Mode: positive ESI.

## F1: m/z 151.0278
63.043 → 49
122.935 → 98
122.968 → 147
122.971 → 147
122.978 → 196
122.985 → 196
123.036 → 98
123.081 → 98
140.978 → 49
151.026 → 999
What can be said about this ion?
Reads as inorganic or metal-containing ion. Eluted at 17.5 min.

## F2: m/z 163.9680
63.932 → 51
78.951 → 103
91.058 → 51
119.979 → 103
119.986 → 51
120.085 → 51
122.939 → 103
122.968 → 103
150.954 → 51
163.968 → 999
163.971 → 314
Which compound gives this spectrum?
Reads as inorganic or metal-containing ion. Eluted at 17.8 min.

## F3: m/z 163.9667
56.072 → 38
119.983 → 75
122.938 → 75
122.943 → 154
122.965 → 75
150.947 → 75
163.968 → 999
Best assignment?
Reads as inorganic or metal-containing ion. Eluted at 17.8 min.

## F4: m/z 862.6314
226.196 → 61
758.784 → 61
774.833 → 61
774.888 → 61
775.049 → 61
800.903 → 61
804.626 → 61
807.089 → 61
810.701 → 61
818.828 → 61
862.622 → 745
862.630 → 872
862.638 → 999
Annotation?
Ion formula probably C50H89NO8P+. A better scan would help confirm this. Eluted at 12.5 min.

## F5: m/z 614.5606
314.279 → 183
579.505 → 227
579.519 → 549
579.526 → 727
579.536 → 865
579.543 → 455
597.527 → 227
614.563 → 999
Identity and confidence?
Ion formula probably C37H74NO5+. What was isolated is the M+2 isotope of that ion. Eluted at 13.8 min.

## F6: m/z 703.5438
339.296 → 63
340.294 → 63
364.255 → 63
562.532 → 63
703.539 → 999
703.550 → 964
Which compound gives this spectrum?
Ion formula probably C39H77NO7P+. What was isolated is the M+1 isotope of that ion. Eluted at 12.4 min.

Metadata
Sample origin: Homo sapiens
Preparation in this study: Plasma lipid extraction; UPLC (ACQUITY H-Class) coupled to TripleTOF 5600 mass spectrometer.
Clinical group: cervical intraepithelial neoplasia grade 2/3
Material: plasma
Study: Comparable plasma lipid changes in patients with high-grade cervical intraepithelial neoplasia and patients with cervical cancer
Accession: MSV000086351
